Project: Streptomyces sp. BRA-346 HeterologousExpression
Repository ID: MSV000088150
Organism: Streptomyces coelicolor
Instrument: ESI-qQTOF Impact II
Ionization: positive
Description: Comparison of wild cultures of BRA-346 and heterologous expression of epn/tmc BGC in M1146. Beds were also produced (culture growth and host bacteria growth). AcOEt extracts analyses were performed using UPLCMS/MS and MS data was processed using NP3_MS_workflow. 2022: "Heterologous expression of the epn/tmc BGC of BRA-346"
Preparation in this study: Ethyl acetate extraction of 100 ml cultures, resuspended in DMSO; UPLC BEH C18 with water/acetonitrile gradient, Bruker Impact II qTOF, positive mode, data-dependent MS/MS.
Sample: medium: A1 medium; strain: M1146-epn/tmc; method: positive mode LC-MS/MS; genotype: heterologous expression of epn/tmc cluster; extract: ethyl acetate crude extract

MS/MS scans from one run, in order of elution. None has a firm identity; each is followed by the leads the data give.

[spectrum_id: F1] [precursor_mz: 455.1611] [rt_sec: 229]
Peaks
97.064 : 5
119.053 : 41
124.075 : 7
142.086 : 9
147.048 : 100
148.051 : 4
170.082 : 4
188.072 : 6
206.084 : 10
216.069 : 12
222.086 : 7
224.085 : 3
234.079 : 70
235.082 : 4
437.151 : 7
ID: Ranked ion formulas (unconfirmed): C24H27N2O5S+ 0.24; C17H32N2O8PS+ 0.10. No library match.

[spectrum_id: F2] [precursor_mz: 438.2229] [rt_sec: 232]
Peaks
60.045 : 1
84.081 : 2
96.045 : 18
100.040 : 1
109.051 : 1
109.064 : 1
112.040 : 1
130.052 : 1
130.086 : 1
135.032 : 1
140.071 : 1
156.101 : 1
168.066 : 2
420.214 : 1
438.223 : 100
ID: Low-mass fragments fit 100.040 C4H6NO2+, 84.081 C5H10N+, 60.045 C2H6NO+. Ranked ion formulas (unconfirmed): C21H32N3O7+ 0.40. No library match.

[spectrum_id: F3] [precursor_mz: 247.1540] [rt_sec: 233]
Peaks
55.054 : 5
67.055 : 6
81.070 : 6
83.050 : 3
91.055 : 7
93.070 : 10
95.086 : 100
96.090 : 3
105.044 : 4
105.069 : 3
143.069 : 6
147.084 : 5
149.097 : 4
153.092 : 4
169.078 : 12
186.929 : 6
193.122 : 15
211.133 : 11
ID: Ion C12H23O5+, likely [M+H]+ of C12H22O5; structure open. (p = 0.84).
Fragment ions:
- 55.054 C4H7+
- 67.055 C5H7+
- 81.070 C6H9+
- 91.055 C7H7+
- 93.070 C7H9+
- 95.086 C7H11+
- 143.069 C7H11O3+
- 153.092 C9H13O2+ (loss of C3H10O3)
- 193.122 C12H17O2+ (loss of 3 H2O)
- 211.133 C12H19O3+ (loss of 2 H2O)

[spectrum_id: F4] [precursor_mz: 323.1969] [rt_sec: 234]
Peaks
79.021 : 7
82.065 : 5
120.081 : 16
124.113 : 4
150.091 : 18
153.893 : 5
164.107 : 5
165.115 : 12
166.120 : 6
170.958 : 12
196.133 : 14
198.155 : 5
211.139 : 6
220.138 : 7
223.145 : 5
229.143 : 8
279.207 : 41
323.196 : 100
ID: Precursor loses CO2 to 279.207. Low-mass fragments fit 124.113 C8H14N+, 120.081 C8H10N+, 82.065 C5H8N+. No formula scored well. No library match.

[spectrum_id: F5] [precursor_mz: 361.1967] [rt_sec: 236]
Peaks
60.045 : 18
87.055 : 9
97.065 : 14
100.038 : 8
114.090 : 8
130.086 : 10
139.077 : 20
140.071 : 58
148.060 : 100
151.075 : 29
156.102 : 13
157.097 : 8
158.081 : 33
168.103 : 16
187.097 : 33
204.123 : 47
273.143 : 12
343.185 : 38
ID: Precursor loses H2O to 343.185. Ranked ion formulas (unconfirmed): C16H29N2O7+ 0.75. If right, neutral C16H28N2O7, [M+H]+. Under C16H29N2O7+: fragments: 343.185 C16H27N2O6+, 273.143 C12H21N2O5+, 204.123 C9H18NO4+, 187.097 C9H15O4+, 158.081 C7H12NO3+, 157.097 C7H13N2O2+, 156.102 C8H14NO2+, 151.075 C9H11O2+, 148.060 C5H10NO4+, 140.071 C7H10NO2+, 139.077 C8H11O2+, 130.086 C6H12NO2+, 114.090 C6H12NO+, 100.038 C4H6NO2+, 97.065 C6H9O+, 87.055 C3H7N2O+, 60.045 C2H6NO+. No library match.

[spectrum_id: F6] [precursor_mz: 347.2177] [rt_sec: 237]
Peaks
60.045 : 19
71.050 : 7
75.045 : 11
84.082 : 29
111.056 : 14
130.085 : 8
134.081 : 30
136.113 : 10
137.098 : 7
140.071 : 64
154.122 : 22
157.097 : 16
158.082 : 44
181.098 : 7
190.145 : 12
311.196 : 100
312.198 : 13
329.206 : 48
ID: Tentative composition C16H31N2O6+. (p = 0.70).
Fragment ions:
- 60.045 C2H6NO+
- 71.050 C4H7O+
- 75.045 C3H7O2+
- 84.082 C5H10N+
- 111.056 C5H7N2O+
- 130.085 C6H12NO2+
- 134.081 C5H12NO3+
- 136.113 C9H14N+
- 140.071 C7H10NO2+
- 154.122 C9H16NO+
- 157.097 C7H13N2O2+
- 158.082 C7H12NO3+
- 181.098 C9H13N2O2+
- 190.145 C9H20NO3+
- 311.196 C16H27N2O4+ (loss of 2 H2O)
- 329.206 C16H29N2O5+ (loss of H2O)

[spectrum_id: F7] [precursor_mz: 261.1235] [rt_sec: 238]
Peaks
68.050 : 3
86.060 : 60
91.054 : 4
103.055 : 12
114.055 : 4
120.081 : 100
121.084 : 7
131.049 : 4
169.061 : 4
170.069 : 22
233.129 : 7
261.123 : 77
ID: [M+H]+ of C14H16N2O3, probably cyclo(Phe-4-Hyp), O=C1C(Cc2ccccc2)N=C(O)C2CC(O)CN12. Class: Carboxylic acids and derivatives. (p = 0.71).
Fragment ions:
- 86.060 C4H8NO+
- 103.055 C8H7+
- 120.081 C8H10N+ phenylalanine immonium
- 233.129 C13H17N2O2+ (loss of CO)
- 261.123 precursor
Possible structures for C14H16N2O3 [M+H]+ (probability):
- cyclo(Phe-4-Hyp), O=C1C(Cc2ccccc2)N=C(O)C2CC(O)CN12: 0.71
- cyclo(-L-Phe-D-6-Hyp), O=C1C(Cc2ccccc2)N=C(O)C2(O)CCCN12: 0.10
- not listed: 0.19

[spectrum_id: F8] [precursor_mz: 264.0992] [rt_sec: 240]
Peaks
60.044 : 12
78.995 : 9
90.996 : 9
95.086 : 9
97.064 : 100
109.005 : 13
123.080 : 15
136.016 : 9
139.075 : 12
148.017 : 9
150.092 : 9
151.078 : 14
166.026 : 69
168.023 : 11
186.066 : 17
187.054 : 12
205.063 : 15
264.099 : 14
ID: Precursor loses C2H8NO4P to 123.080. Low-mass fragments fit 95.086 C7H11+, 60.044 C2H6NO+. No formula scored well. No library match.

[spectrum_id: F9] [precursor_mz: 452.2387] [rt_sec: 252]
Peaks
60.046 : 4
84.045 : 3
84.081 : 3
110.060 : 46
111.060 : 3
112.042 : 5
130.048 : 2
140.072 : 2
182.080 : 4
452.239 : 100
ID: Low-mass fragments fit 84.081 C5H10N+, 84.045 C4H6NO+, 60.046 C2H6NO+. No formula scored well. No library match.

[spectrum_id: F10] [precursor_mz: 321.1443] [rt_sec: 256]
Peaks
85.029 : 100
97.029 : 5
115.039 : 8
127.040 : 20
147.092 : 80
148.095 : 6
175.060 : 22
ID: Ion C16H21N2O5+, likely [M+H]+ of C16H20N2O5; structure open. Class: Nucleoside and nucleotide analogues. (p = 0.77).
Fragment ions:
- 85.029 C4H5O2+
- 97.029 C5H5O2+
- 115.039 C5H7O3+
- 127.040 C6H7O3+
- 147.092 C9H11N2+
- 175.060 C7H11O5+
Possible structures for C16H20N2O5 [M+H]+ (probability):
- CC(=O)OC1C(O)C(CO)OC1n1cnc2cc(C)c(C)cc21 (in silico): 0.13
- not listed: 0.87

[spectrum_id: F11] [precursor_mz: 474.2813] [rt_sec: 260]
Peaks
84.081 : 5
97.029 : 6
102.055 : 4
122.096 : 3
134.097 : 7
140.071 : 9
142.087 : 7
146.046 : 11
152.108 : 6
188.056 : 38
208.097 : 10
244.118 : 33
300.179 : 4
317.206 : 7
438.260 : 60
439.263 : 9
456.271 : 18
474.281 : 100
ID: Precursor loses H2O to 456.271, 2 H2O to 438.260. Low-mass fragments fit 134.097 C9H12N+, 122.096 C8H12N+, 102.055 C4H8NO2+, 84.081 C5H10N+. Ranked ion formulas (unconfirmed): C25H41NNaO6+ 0.13. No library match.

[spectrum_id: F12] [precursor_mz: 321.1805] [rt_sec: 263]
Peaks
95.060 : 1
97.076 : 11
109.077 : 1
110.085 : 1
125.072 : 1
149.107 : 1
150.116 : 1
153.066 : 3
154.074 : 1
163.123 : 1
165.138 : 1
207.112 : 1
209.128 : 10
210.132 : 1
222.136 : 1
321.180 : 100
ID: Ranked ion formulas (unconfirmed): C17H25N2O4+ 0.62. If right, neutral C17H24N2O4, [M+H]+. Under C17H25N2O4+: assigned ions: 209.128 C11H17N2O2+, 207.112 C11H15N2O2+, 165.138 C10H17N2+, 163.123 C10H15N2+, 153.066 C7H9N2O2+, 149.107 C9H13N2+, 125.072 C6H9N2O+, 109.077 C6H9N2+, 97.076 C5H9N2+, 95.060 C5H7N2+. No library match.

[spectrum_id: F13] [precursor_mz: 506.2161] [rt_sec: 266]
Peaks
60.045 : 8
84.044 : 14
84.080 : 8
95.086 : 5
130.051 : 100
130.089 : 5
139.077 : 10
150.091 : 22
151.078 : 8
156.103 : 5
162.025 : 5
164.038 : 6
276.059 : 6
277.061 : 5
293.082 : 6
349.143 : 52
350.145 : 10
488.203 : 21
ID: Precursor loses H2O to 488.203. Low-mass fragments fit 156.103 C8H14NO2+, 84.080 C5H10N+, 60.045 C2H6NO+. No formula scored well. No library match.

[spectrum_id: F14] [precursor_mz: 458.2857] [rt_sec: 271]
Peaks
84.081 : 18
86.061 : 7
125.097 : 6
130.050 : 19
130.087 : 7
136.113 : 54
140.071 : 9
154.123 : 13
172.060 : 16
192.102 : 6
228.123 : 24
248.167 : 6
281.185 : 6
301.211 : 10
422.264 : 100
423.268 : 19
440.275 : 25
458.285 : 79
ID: Precursor loses H2O to 440.275, 2 H2O to 422.264. Ranked ion formulas (unconfirmed): C22H40N3O7+ 0.62. If right, neutral C22H39N3O7, [M+H]+. Under C22H40N3O7+: fragment formulas: 440.275 C22H38N3O6+, 422.264 C22H36N3O5+, 301.211 C15H29N2O4+, 281.185 C15H25N2O3+, 248.167 C15H22NO2+, 228.123 C11H18NO4+, 192.102 C11H14NO2+, 172.060 C7H10NO4+, 154.123 C9H16NO+, 140.071 C7H10NO2+, 136.113 C9H14N+, 130.087 C6H12NO2+, 130.050 C5H8NO3+, 125.097 C8H13O+, 86.061 C4H8NO+, 84.081 C5H10N+. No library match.

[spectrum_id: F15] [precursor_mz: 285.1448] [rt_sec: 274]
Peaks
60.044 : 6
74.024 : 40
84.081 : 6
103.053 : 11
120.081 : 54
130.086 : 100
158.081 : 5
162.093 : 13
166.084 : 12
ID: Low-mass fragments fit 120.081 C8H10N+, 84.081 C5H10N+, 74.024 C2H4NO2+, 60.044 C2H6NO+. Ranked ion formulas (unconfirmed): C13H21N2O5+ 0.30. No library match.

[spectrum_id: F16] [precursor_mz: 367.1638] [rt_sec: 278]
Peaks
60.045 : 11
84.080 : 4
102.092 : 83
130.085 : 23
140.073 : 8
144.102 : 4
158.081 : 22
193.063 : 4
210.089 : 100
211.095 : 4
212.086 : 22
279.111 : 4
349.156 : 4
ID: Low-mass fragments fit 60.045 C2H6NO+. Ranked ion formulas (unconfirmed): C13H27N4O6S+ 0.11. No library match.

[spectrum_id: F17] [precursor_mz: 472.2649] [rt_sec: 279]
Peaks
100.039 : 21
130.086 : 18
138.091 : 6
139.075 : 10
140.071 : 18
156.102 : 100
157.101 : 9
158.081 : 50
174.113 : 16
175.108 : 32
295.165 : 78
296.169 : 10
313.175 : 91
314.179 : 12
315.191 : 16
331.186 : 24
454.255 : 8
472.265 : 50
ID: Low-mass fragments fit 100.039 C4H6NO2+. Ranked ion formulas (unconfirmed): C22H38N3O8+ 0.28. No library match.

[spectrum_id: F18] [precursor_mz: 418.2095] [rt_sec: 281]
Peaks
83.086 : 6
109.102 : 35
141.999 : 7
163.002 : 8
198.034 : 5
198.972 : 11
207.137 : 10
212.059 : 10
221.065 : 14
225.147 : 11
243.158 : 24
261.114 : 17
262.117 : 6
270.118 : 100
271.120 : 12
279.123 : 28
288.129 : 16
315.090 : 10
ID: Low-mass fragments fit 109.102 C8H13+, 83.086 C6H11+. No formula scored well. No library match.

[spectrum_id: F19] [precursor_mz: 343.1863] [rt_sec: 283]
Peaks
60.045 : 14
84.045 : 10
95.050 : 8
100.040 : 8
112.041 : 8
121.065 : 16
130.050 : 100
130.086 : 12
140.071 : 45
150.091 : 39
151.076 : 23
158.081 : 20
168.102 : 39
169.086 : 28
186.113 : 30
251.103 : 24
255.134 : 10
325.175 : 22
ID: [M+H]+ of C16H26N2O6; a weak lead is TMC-86A, C=C(C)CC(NC(=O)C(CO)NC(=O)CCC)C(=O)C1(CO)CO1 or something close to it. (p = 0.51).
Fragment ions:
- 60.045 C2H6NO+
- 84.045 C4H6NO+
- 95.050 C6H7O+
- 100.040 C4H6NO2+
- 121.065 C8H9O+
- 130.050 C5H8NO3+
- 130.086 C6H12NO2+
- 140.071 C7H10NO2+
- 150.091 C9H12NO+
- 151.076 C9H11O2+
- 158.081 C7H12NO3+
- 168.102 C9H14NO2+
- 169.086 C9H13O3+
- 186.113 C9H16NO3+
- 255.134 C12H19N2O4+ (loss of C4H8O2)
- 325.175 C16H25N2O5+ (loss of H2O)
Possible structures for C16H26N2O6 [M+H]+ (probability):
- TMC-86A, C=C(C)CC(NC(=O)C(CO)NC(=O)CCC)C(=O)C1(CO)CO1: 0.26
- C=C(C)CC(NC(=O)C(CO)NC(=O)CCC)C(=O)C1OC1CO: 0.14
- not listed: 0.60

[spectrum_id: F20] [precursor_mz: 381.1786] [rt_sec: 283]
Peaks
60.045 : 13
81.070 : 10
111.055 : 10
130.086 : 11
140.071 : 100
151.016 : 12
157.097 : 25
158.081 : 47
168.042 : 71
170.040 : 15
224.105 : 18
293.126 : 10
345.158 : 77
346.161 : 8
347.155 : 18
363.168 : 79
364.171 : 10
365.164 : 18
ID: Precursor loses H2O to 363.168, 2 H2O to 345.158. Low-mass fragments fit 111.055 C5H7N2O+, 81.070 C6H9+, 60.045 C2H6NO+. Ranked ion formulas (unconfirmed): C14H29N4O6S+ 0.15. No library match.

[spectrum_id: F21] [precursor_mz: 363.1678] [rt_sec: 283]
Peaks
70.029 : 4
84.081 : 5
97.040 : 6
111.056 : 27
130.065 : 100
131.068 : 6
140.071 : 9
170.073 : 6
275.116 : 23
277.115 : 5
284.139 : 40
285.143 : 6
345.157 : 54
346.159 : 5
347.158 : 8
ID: Precursor loses H2O to 345.157. Low-mass fragments fit 130.065 C9H8N+, 111.056 C5H7N2O+, 97.040 C4H5N2O+. Ranked ion formulas (unconfirmed): C17H23N4O5+ 0.13. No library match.

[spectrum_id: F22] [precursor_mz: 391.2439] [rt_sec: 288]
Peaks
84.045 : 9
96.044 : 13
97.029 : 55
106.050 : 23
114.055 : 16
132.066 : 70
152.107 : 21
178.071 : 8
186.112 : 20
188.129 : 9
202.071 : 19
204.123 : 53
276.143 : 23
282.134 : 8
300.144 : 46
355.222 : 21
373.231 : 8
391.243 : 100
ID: Precursor loses H2O to 373.231, 2 H2O to 355.222. Ranked ion formulas (unconfirmed): C18H35N2O7+ 0.56. If right, neutral C18H34N2O7, [M+H]+. Under C18H35N2O7+: peaks explained: 373.231 C18H33N2O6+, 355.222 C18H31N2O5+, 276.143 C12H22NO6+, 204.123 C9H18NO4+, 202.071 C8H12NO5+, 188.129 C9H18NO3+, 186.112 C9H16NO3+, 178.071 C6H12NO5+, 152.107 C9H14NO+, 132.066 C5H10NO3+, 114.055 C5H8NO2+, 106.050 C3H8NO3+, 97.029 C5H5O2+, 96.044 C5H6NO+, 84.045 C4H6NO+. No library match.

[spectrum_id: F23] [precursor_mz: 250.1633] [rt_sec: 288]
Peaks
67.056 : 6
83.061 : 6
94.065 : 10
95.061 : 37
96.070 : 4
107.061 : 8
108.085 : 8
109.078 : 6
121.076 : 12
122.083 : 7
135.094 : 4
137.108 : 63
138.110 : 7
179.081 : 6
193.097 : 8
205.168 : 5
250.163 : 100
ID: Low-mass fragments fit 137.108 C8H13N2+, 95.061 C5H7N2+, 94.065 C6H8N+, 83.061 C4H7N2+. Ranked ion formulas (unconfirmed): C12H20N5O+ 0.10. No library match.

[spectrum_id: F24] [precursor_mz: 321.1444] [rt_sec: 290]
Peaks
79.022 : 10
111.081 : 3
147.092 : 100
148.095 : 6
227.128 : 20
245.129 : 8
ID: Ranked ion formulas (unconfirmed): C16H21N2O5+ 0.57. If right, neutral C16H20N2O5, [M+H]+. Under C16H21N2O5+: assigned ions: 245.129 C14H17N2O2+, 227.128 C12H19O4+, 147.092 C9H11N2+. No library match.

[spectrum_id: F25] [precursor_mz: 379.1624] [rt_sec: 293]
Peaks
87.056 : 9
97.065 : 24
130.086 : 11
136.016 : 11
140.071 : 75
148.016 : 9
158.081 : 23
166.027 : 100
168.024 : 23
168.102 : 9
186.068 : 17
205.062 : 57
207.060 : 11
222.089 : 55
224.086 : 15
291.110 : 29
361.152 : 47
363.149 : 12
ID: Precursor loses H2O to 361.152. Low-mass fragments fit 87.056 C3H7N2O+. Ranked ion formulas (unconfirmed): C14H27N4O6S+ 0.10. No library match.
